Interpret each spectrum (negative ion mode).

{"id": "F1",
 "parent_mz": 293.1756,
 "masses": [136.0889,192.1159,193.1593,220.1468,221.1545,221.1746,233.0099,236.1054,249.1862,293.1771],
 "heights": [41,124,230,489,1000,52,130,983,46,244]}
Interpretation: [M-H]- of C17H26O4; probably CC(C)(C)C1=CC(O)(CCC(=O)O)C=C(C(C)(C)C)C1=O or a near isomer. (p = 0.82). Observed at 371 s. CE 30.
Peak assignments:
  293.1771 C17H25O4- (precursor)
  249.1862 C16H25O2- loss of CO2
  236.1054 C13H16O4-•
  221.1545 C14H21O2- loss of C3H4O2
  220.1468 C14H20O2-•
  193.1593 C13H21O-
  192.1159 C12H16O2-•
Ranked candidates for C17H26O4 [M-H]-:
  CC(C)(C)C1=CC(O)(CCC(=O)O)C=C(C(C)(C)C)C1=O (0.44)
  other (0.56)

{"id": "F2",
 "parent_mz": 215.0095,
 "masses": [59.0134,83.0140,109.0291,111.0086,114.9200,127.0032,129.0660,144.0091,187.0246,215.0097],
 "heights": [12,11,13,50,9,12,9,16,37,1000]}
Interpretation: Tentative composition C10H3N2O4-. Observed at 372 s. CE 30.

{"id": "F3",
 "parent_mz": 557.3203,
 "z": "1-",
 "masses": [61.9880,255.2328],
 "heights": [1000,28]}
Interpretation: Tentative composition C26H52ClNO7P-. The selected precursor is its M+1 isotope peak. (p = 0.70). Observed at 374 s. CE 30.

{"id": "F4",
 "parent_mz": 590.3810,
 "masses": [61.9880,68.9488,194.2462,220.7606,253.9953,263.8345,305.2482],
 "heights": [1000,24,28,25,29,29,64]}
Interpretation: Tentative formulas, best first: C32H52N3O7-, score 0.53. Observed at 376 s. CE 30.

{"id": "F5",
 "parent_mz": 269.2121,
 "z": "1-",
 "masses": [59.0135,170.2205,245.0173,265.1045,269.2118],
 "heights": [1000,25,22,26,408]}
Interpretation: Likely formula C16H30O3 ([M-H]-, ion C16H29O3-). (p = 0.73). Observed at 378 s. CE 30.
Peak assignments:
  269.2118 C16H29O3- (precursor)
  59.0135 C2H3O2-

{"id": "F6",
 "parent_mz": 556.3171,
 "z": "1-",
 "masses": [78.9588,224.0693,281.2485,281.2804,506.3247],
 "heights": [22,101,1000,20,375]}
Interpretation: No confident match or formula. Observed at 380 s. CE 30.

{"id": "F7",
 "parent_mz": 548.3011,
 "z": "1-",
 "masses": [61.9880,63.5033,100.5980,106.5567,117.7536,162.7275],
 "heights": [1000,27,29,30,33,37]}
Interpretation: Tentative composition C26H47NO9P-. Another ion of the same compound would help confirm this. (p = 0.73). Observed at 381 s. CE 30.

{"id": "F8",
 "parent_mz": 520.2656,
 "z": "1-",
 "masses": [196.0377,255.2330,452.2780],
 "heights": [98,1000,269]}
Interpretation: Likely the lipid LPE 16:0 (C21H44NO7P, [M-H+HCOONa]-). Another ion of the same compound would help confirm this. (p = 0.72). Observed at 381 s. CE 30.
Peak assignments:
  452.2780 C21H43NO7P- loss of CHNaO2
  255.2330 C16H31O2-

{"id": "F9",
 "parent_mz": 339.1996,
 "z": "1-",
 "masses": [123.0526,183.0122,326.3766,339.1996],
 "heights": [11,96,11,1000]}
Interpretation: Tentative composition C19H31O3S-. (p = 0.53). Observed at 381 s. CE 30.
Peak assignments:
  339.1996 C19H31O3S- (precursor)
  183.0122 C8H7O3S-

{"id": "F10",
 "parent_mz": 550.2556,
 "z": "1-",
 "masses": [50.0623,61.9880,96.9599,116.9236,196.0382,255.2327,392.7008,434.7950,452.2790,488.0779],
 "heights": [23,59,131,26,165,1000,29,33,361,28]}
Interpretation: Tentative formulas, best first: C20H45N3O10PS-, score 0.23. Precursor loses H3PO4 to 452.2790. Observed at 383 s. CE 30.

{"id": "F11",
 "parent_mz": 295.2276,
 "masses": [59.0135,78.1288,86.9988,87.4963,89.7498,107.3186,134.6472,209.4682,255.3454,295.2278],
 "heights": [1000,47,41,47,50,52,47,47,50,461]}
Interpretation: The ion is C18H31O3-. A better scan would help confirm this. (p = 0.96). Observed at 384 s. CE 30.
Peak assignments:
  295.2278 C18H31O3- (precursor)
  59.0135 C2H3O2-

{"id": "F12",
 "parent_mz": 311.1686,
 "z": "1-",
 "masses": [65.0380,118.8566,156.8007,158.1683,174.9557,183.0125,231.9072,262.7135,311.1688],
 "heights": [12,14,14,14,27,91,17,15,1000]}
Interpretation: Tentative composition C17H27O3S-. (p = 0.59). Observed at 386 s. CE 30.
Peak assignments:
  311.1688 C17H27O3S- (precursor)
  183.0125 C8H7O3S-
Ranked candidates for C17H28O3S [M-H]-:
  C11-LAS, CCCCCCC(CCCC)c1ccc(S(=O)(=O)O)cc1 (0.23)
  4-undecan-3-ylbenzenesulfonic acid, CCCCCCCCC(CC)c1ccc(S(=O)(=O)O)cc1 (0.07)
  4-undecylbenzenesulfonic acid, CCCCCCCCCCCc1ccc(S(=O)(=O)O)cc1 (0.03)
  other (0.67)

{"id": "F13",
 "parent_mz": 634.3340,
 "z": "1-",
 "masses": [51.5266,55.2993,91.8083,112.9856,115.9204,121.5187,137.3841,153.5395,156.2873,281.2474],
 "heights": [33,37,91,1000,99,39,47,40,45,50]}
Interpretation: The ion is C28H54NNaO11P-. Another ion of the same compound would help confirm this. (p = 0.91). Observed at 387 s. CE 30.
Peak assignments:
  112.9856 C2H2NaO4-

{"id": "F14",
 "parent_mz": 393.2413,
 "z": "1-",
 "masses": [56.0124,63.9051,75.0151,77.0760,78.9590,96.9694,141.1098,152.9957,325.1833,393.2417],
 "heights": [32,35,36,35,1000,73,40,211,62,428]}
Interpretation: Tentative composition C19H38O6P-. (p = 0.53). Observed at 387 s. CE 30.
Peak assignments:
  393.2417 C19H38O6P- (precursor)
  152.9957 C3H6O5P-
  96.9694 H2O4P-
  78.9590 O3P-
Ranked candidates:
  1-hexadecylglycerone 3-phosphate, CCCCCCCCCCCCCCCCOCC(=O)COP(=O)(O)O as [M-H]- (0.27)
  [(Z)-octadec-9-enyl] dihydrogen phosphate, CCCCCCCCC=CCCCCCCCCOP(=O)(O)O as [M+HCOO]- (0.07)
  other (0.66)

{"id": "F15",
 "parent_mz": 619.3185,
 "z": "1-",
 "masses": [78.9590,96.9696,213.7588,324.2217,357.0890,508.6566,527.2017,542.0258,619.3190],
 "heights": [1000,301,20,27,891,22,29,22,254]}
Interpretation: [M-H]- of C29H53N2O8PS; probably CCCCCC=CCC=CCCCCCCCC(=O)SCCNC(=O)CCNC(=O)C(O)C(C)(C)COP(=O)(O)O or a near isomer. (p = 0.75). Observed at 389 s. CE 30.
Peak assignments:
  619.3190 C29H52N2O8PS- (precursor)
  357.0890 C11H22N2O7PS-
  96.9696 H2O4P-
  78.9590 O3P-
Ranked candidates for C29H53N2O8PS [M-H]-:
  CCCCCC=CCC=CCCCCCCCC(=O)SCCNC(=O)CCNC(=O)C(O)C(C)(C)COP(=O)(O)O (0.75)
  other (0.25)

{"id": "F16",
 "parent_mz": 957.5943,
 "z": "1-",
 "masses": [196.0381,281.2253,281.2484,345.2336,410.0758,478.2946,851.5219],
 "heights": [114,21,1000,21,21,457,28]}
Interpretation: Tentative composition C46H91N2O14P2-. Class: Glycerophospholipids. (p = 0.83). Observed at 392 s. CE 30.
Peak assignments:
  478.2946 C23H45NO7P-
  281.2484 C18H33O2-
  196.0381 C5H11NO5P-

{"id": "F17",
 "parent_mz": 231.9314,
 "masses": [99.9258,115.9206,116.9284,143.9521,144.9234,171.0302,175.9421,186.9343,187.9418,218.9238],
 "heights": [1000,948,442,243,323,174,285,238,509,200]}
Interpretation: Likely inorganic or metal-containing ion. (p = 0.80). Observed at 393 s. CE 30.

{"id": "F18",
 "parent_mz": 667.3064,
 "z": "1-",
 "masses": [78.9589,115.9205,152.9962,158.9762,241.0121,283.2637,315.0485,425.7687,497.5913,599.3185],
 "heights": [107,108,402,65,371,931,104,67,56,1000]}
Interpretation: Likely the lipid LPI 18:0 (C27H53O12P, [M-H+HCOONa]-). Another ion of the same compound would help confirm this. (p = 0.76). Observed at 393 s. CE 30.
Peak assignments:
  283.2637 C18H35O2-
  78.9589 O3P-

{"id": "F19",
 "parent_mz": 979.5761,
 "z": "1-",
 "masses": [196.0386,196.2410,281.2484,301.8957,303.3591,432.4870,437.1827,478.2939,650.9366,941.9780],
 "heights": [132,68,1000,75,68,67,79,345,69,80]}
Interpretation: Tentative composition C46H90N2NaO14P2-. Another ion of the same compound would help confirm this. (p = 0.82). Observed at 394 s. CE 30.
Peak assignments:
  281.2484 C18H33O2-

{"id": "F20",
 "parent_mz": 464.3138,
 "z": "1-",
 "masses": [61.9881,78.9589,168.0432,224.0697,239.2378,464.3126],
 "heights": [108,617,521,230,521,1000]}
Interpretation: Tentative composition C23H47NO6P-. Another ion of the same compound would help confirm this. (p = 0.58). Observed at 394 s. CE 30.
Peak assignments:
  464.3126 C23H47NO6P- (precursor)
  239.2378 C16H31O-
  224.0697 C7H15NO5P-
  168.0432 C4H11NO4P-
  78.9589 O3P-

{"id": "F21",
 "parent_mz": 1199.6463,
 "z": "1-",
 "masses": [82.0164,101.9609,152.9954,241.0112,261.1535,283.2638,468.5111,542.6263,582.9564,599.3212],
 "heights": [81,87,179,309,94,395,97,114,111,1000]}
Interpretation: The ion is C54H105O24P2-. Another ion of the same compound would help confirm this. Much of the strong signal is not assigned to this ion. Observed at 397 s. CE 30.

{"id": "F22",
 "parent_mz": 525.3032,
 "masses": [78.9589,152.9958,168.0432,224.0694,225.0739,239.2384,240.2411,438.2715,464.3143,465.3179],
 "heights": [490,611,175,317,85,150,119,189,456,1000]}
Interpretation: The ion is C24H47NO9P-. The selected precursor is its M+1 isotope peak. (p = 0.98) The spectrum may be mixed. Observed at 399 s. CE 30.

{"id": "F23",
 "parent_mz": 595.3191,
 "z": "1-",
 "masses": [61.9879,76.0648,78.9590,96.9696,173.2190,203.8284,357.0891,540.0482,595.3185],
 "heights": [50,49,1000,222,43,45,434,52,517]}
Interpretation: [M-H]- of C27H53N2O8PS; a weak lead is hexadecanoyl-4'-phosphopantetheine, CCCCCCCCCCCCCCCC(=O)SCCNC(=O)CCNC(=O)C(O)C(C)(C)COP(=O)(O)O or something close to it. (p = 0.53). Observed at 399 s. CE 30.
Peak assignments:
  595.3185 C27H52N2O8PS- (precursor)
  357.0891 C11H22N2O7PS-
  96.9696 H2O4P-
  78.9590 O3P-
Ranked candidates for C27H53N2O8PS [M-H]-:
  hexadecanoyl-4'-phosphopantetheine, CCCCCCCCCCCCCCCC(=O)SCCNC(=O)CCNC(=O)C(O)C(C)(C)COP(=O)(O)O (0.53)
  other (0.47)

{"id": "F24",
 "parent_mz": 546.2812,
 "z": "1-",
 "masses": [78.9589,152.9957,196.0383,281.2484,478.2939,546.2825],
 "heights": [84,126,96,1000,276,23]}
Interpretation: Tentatively the lipid LPE 18:1 (C23H46NO7P, [M-H+HCOONa]-). Another ion of the same compound would help confirm this. (p = 0.52). Observed at 400 s. CE 30.
Peak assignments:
  546.2825 C24H46NNaO9P- (precursor)
  478.2939 C23H45NO7P- loss of CHNaO2
  281.2484 C18H33O2-
  78.9589 O3P-

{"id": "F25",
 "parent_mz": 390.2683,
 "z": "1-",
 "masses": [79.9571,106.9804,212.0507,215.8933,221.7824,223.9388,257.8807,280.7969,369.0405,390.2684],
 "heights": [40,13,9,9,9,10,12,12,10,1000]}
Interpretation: [M-H]- of C20H41NO4S; probably Tau-C18:0, CCCCCCCCCCCCCCCCCC(=O)NCCS(=O)(=O)O or a near isomer. Observed at 402 s. CE 30.

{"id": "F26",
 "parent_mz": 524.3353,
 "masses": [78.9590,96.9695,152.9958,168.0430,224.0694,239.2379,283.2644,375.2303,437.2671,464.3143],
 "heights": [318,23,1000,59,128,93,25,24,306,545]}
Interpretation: Tentative composition C25H51NO8P-. (p = 0.77) The spectrum may be mixed. Observed at 403 s. CE 30.
Peak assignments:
  464.3143 C23H47NO6P- loss of C2H4O2
  437.2671 C21H42O7P- loss of C4H9NO
  239.2379 C16H31O-
  224.0694 C7H15NO5P-
  168.0430 C4H11NO4P-
  152.9958 C3H6O5P-
  78.9590 O3P-

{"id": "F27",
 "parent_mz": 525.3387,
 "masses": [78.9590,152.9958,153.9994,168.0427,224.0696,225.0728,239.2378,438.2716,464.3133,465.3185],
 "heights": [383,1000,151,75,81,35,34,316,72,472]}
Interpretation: Tentative composition C25H51NO8P-. The selected precursor is its M+1 isotope peak. (p = 0.76) The spectrum may be mixed. Observed at 403 s. CE 30.

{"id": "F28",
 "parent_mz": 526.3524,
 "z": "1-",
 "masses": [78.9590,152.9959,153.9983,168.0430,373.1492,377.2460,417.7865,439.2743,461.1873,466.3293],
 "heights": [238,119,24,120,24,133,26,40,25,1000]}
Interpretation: Tentatively the lipid LPC O-16:0 (C24H52NO6P, [M+HCOO]-). (p = 0.55). Observed at 403 s. CE 30.
Peak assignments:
  466.3293 C23H49NO6P- loss of C2H4O2
  377.2460 C19H38O5P-
  168.0430 C4H11NO4P-
  152.9959 C3H6O5P-
  78.9590 O3P-

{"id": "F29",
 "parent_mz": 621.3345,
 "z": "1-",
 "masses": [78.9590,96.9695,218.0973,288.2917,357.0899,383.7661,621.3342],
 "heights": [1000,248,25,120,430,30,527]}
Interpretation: Likely formula C29H55N2O8PS ([M-H]-, ion C29H54N2O8PS-). (p = 0.83). Observed at 403 s. CE 30.
Peak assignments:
  621.3342 C29H54N2O8PS- (precursor)
  357.0899 C11H22N2O7PS-
  96.9695 H2O4P-
  78.9590 O3P-
Ranked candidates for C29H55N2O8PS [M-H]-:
  CCCCCCCCC=CCCCCCCCC(=O)SCCNC(=O)CCNC(=O)C(O)C(C)(C)COP(=O)(O)O (0.48)
  CCCCCCCCC=CCCCCCCCC(=O)OC(C(=O)NCCC(=O)NCCS)C(C)(C)COP(=O)(O)O (in silico) (0.04)
  other (0.48)

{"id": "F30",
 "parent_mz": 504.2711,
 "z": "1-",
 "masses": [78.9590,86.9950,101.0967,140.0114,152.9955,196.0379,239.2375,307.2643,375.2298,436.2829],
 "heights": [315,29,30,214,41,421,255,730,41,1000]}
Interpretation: Likely the lipid LPE O-16:1 (C21H44NO6P, [M-H+HCOONa]-). Another ion of the same compound would help confirm this. (p = 0.87). Observed at 411 s. CE 30.
Peak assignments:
  436.2829 C21H43NO6P- loss of CHNaO2
  375.2298 C19H36O5P-
  307.2643 C20H35O2-
  239.2375 C16H31O-
  78.9590 O3P-

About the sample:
Instrument: Thermo Q Exactive Orbitrap
Preparation in this study: Heart tissue (15 mg) extracted with 90% isopropanol, dried, reconstituted in acetonitrile/isopropanol/water with Splash Lipidomix standards. C18 reversed-phase UHPLC, Q Exactive Orbitrap, data-dependent MS/MS, positive and negative mode in separate runs.
This injection: method: negative mode; run type: pooled QC; treatment: Control Diet; sample source: Heart; genotype: WT
Study: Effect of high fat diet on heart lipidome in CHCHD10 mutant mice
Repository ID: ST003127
